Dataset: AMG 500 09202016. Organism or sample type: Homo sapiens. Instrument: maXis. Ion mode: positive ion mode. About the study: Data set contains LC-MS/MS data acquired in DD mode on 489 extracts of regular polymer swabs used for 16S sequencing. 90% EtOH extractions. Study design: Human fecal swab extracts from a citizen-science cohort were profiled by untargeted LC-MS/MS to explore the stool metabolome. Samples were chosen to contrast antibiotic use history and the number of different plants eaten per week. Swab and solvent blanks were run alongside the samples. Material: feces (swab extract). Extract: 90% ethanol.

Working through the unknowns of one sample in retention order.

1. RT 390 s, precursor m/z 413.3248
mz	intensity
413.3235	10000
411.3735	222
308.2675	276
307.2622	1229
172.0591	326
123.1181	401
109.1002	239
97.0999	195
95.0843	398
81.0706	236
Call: Ion formula probably C22H46NaO5+. This ion alone may not settle the call.
Peak formulas, by exact mass: 95.0843 C7H11+ | 97.0999 C7H13+ | 109.1002 C8H13+ | 307.2622 C20H35O2+ loss of C2H11NaO3 | 413.3235 C22H46NaO5+ precursor

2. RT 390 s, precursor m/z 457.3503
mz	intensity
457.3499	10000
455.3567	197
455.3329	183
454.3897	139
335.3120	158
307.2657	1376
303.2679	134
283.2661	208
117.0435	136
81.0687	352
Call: Ion formula C24H50NaO6+; adduct and structure open. This ion alone may not settle the call.

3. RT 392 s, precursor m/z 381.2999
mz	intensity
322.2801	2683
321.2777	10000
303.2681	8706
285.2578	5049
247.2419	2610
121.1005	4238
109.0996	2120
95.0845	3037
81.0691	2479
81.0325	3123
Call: Ion formula probably C23H41O4+.
Peak formulas, by exact mass: 81.0325 C5H5O+ | 81.0691 C6H9+ | 95.0845 C7H11+ | 121.1005 C9H13+ | 321.2777 C21H37O2+ loss of C2H4O2

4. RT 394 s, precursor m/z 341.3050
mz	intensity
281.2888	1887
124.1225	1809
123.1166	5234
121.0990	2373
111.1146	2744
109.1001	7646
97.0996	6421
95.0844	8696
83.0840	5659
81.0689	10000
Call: Ion formula C21H41O3+; adduct and structure open. This scan alone may not settle the call.
Peak formulas, by exact mass: 81.0689 C6H9+ | 95.0844 C7H11+ | 109.1001 C8H13+ | 123.1166 C9H15+

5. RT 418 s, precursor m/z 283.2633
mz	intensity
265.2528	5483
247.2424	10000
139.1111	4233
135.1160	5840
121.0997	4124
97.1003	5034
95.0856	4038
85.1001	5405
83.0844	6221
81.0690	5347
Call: Ion formula C18H35O2+; adduct and structure open.
Peak formulas, by exact mass: 81.0690 C6H9+ | 83.0844 C6H11+ | 85.1001 C6H13+ loss of C12H22O2 | 95.0856 C7H11+ loss of C11H24O2 | 97.1003 C7H13+ loss of C11H22O2 | 121.0997 C9H13+ loss of C9H22O2 | 135.1160 C10H15+ loss of C8H20O2 | 139.1111 C9H15O+ loss of C9H20O

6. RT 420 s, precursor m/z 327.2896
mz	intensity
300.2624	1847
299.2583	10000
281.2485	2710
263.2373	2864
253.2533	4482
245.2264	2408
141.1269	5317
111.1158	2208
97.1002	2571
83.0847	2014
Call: Ion formula probably C20H39O3+. This scan alone may not settle the call.

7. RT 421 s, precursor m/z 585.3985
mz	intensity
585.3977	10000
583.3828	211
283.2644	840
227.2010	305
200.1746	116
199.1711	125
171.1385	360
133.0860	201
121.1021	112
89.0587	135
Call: Ion formula C30H58NaO9+; adduct and structure open. This scan alone may not settle the call.

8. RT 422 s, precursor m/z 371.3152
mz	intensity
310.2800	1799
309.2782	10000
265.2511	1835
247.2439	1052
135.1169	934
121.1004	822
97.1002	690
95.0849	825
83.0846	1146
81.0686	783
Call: Tentatively 2-(2-hydroxyethoxy)ethyl (Z)-octadec-9-enoate, CCCCCCCCC=CCCCCCCCC(=O)OCCOCCO or a related isomer (C22H42O4, [M+H]+). Class: Fatty Acyls.
Structure candidates for C22H42O4 [M+H]+, most likely first: 2-(2-hydroxyethoxy)ethyl (Z)-octadec-9-enoate, CCCCCCCCC=CCCCCCCCC(=O)OCCOCCO, p=0.55 | not listed, p=0.45
Peak formulas, by exact mass: 81.0686 C6H9+ | 83.0846 C6H11+ | 95.0849 C7H11+ | 97.1002 C7H13+ | 121.1004 C9H13+ | 135.1169 C10H15+ | 265.2511 C18H33O+ loss of C4H10O3 | 309.2782 C20H37O2+ loss of C2H6O2

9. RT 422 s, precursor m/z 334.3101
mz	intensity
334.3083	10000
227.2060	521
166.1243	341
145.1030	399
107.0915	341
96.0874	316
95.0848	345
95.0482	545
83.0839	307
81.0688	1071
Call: Ion formula probably C22H40NO+.

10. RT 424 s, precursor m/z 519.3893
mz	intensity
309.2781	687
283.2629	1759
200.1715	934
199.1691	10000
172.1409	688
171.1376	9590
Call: Tentatively CCCCCCCCCCCCCCCCCC(=O)OCCOCCOCCOCCOCC(=O)O or a related isomer (C28H54O8, [M+H]+). This ion alone may not settle the call.
Peak formulas, by exact mass: 171.1376 C10H19O2+ | 199.1691 C12H23O2+ | 309.2781 C20H37O2+

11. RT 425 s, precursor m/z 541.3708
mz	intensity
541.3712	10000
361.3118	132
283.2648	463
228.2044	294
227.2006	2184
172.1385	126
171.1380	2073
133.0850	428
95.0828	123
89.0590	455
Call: Ion formula C28H54NaO8+; adduct and structure open. Class: Carboxylic acids and derivatives. This scan alone may not settle the call.
Peak formulas, by exact mass: 171.1380 C10H19O2+ | 541.3712 C28H54NaO8+ precursor

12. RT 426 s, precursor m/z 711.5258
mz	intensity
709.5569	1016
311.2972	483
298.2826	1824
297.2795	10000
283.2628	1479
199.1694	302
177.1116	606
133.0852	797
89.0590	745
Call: Ion formula probably C37H75O12+. This ion alone may not settle the call.

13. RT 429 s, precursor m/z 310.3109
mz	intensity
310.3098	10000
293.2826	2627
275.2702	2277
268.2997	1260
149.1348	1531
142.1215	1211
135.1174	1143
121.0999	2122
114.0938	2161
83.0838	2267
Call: Tentatively the lipid FA 20:1 amide (C20H39NO, [M+H]+).

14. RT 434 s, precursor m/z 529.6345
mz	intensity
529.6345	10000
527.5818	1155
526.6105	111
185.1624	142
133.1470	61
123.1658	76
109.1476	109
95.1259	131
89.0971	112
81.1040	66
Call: Likely inorganic or metal-containing ion.

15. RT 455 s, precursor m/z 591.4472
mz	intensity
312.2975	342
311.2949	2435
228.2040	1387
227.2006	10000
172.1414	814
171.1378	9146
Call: Ion formula probably C32H63O9+. This ion alone may not settle the call.

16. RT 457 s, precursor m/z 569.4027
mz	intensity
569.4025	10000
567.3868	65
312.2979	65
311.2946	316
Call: Ion formula C30H58NaO8+; adduct and structure open. This ion alone may not settle the call.

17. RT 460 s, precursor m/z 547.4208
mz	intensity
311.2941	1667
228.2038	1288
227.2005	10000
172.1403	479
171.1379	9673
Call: Ion formula C30H59O8+; adduct and structure open.

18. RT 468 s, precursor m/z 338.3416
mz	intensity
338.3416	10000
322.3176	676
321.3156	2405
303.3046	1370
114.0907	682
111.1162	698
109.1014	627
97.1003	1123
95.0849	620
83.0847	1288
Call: Tentatively the lipid FA 22:1 amide (C22H43NO, [M+H]+).
Peak formulas, by exact mass: 83.0847 C6H11+ | 95.0849 C7H11+ | 97.1003 C7H13+ | 109.1014 C8H13+ | 111.1162 C8H15+ | 114.0907 C6H12NO+ | 338.3416 C22H44NO+ precursor

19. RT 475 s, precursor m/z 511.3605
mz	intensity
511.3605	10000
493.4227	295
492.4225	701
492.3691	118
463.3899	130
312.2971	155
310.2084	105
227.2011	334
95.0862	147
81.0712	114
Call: Formula: undetermined. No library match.

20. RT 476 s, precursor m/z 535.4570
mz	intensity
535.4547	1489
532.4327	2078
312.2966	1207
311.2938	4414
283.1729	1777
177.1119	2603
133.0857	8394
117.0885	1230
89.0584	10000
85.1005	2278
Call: C30H63O7+; most likely C30H62O7 as [M+H]+. No structure assigned.
Structure candidates for C30H62O7 [M+H]+, most likely first: CCCCCCCCCCCCCCCCCCOCCOCCOCCOCCOCCOCCO, p=0.39 | CCCCCCCCCCOCCOCCOCCOCCOCCOCCOCCCCCCCC, p=0.06 | CCCCCCCCCCCCCCCCCCC(O)COCCOCCOCCOCCOCCO, p=0.03 | not listed, p=0.52
Peak formulas, by exact mass: 85.1005 C6H13+ | 283.1729 C12H27O7+ | 535.4547 C30H63O7+ precursor

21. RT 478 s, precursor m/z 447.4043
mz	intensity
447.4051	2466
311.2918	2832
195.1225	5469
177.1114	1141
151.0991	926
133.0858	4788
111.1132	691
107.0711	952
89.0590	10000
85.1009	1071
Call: Tentatively 2-[2-[2-(2-octadecoxyethoxy)ethoxy]ethoxy]ethanol, CCCCCCCCCCCCCCCCCCOCCOCCOCCOCCO or a related isomer (C26H54O5, [M+H]+). Class: Organooxygen compounds.
Structure candidates for C26H54O5 [M+H]+, most likely first: 2-[2-[2-(2-octadecoxyethoxy)ethoxy]ethoxy]ethanol, CCCCCCCCCCCCCCCCCCOCCOCCOCCOCCO, p=0.67 | not listed, p=0.33
Peak formulas, by exact mass: 85.1009 C6H13+ | 195.1225 C8H19O5+ | 447.4051 C26H55O5+ precursor

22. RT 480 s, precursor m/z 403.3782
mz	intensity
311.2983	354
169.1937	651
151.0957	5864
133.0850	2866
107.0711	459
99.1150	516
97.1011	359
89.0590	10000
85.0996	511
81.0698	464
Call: Tentatively 2-[2-(2-octadecoxyethoxy)ethoxy]ethanol, CCCCCCCCCCCCCCCCCCOCCOCCOCCO or a related isomer (C24H50O4, [M+H]+). Class: Organooxygen compounds.
Structure candidates for C24H50O4 [M+H]+, most likely first: 2-[2-(2-octadecoxyethoxy)ethoxy]ethanol, CCCCCCCCCCCCCCCCCCOCCOCCOCCO, p=0.57 | CC(C)CCCCCCCCCCCCCCCOCCOCCOCCO (in silico), p=0.04 | not listed, p=0.39
Peak formulas, by exact mass: 81.0698 C6H9+ | 151.0957 C6H15O4+ | 169.1937 C12H25+

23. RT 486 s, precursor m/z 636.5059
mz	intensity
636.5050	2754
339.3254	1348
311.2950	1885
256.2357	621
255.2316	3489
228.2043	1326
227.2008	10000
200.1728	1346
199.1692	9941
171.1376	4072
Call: Ion formula C34H70NO9+; adduct and structure open.

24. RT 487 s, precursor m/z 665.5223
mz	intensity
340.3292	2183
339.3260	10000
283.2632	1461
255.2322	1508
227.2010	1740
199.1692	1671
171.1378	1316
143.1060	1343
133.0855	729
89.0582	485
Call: Ion formula probably C36H73O10+.

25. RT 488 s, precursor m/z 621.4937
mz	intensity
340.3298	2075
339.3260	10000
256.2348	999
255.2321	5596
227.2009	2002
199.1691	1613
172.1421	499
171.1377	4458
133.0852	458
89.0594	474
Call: Ion formula probably C34H69O9+. This ion alone may not settle the call.

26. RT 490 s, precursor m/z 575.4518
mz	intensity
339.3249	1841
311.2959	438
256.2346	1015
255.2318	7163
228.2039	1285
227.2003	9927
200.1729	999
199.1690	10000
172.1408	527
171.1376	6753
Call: Likely CCCCCCCCCCCC(=O)OCCOCCOCCOCCOCCOC(=O)CCCCCCCCC or a close isomer (C32H62O8, [M+H]+). Class: Glycerolipids.
Structure candidates for C32H62O8 [M+H]+, most likely first: CCCCCCCCCCCC(=O)OCCOCCOCCOCCOCCOC(=O)CCCCCCCCC, p=0.70 | not listed, p=0.30
Peak formulas, by exact mass: 171.1376 C10H19O2+ | 199.1690 C12H23O2+ | 227.2003 C14H27O2+ | 339.3249 C22H43O2+

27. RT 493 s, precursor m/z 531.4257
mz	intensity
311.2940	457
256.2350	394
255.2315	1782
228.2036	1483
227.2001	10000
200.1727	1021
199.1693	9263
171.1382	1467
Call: Ion formula probably C30H59O7+.
Structure candidates for C30H58O7 [M+H]+, most likely first: CCCCCCCCCCCC(=O)OCCOCCOCCOCCOC(=O)CCCCCCCCC, p=0.48 | not listed, p=0.52
Peak formulas, by exact mass: 199.1693 C12H23O2+ | 227.2001 C14H27O2+ | 255.2315 C16H31O2+ | 311.2940 C20H39O2+

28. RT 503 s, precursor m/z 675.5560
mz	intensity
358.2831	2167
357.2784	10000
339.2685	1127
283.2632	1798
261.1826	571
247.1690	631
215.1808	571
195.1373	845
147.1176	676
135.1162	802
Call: C42H75O6+; most likely C42H74O6 as [M+H]+. No structure assigned. Class: Steroids and steroid derivatives.
Structure candidates for C42H74O6 [M+H]+, most likely first: CCCCCCC(O)CCCCCCCCCCC(=O)OC1CCC2(C)C(CCC3C2CC(O)C2(C)C(C(C)CCC(=O)O)CCC32)C1 (in silico), p=0.08 | CCCCCCC(O)CCCCCCCCCCC(=O)OC1CCC2(C)C(C1)CC(O)C1C2CCC2(C)C(C(C)CCC(=O)O)CCC12 (in silico), p=0.06 | not listed, p=0.86
Peak formulas, by exact mass: 135.1162 C10H15+ | 195.1373 C12H19O2+ | 247.1690 C16H23O2+ | 357.2784 C24H37O2+

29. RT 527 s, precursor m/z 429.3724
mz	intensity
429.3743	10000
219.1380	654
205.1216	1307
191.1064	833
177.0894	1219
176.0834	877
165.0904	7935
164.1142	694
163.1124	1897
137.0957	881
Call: Formula candidates: C29H49O2+ (score 0.92, explains 46%). Assuming C29H49O2+: peaks explained: 205.1216 C13H17O2+, 191.1064 C12H15O2+, 177.0894 C11H13O2+, 165.0904 C10H13O2+, 137.0957 C9H13O+. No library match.

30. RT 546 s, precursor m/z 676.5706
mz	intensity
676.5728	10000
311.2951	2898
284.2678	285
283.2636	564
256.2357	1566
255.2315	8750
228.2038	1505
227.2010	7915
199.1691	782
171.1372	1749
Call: Ion formula probably C38H78NO8+. This scan alone may not settle the call.
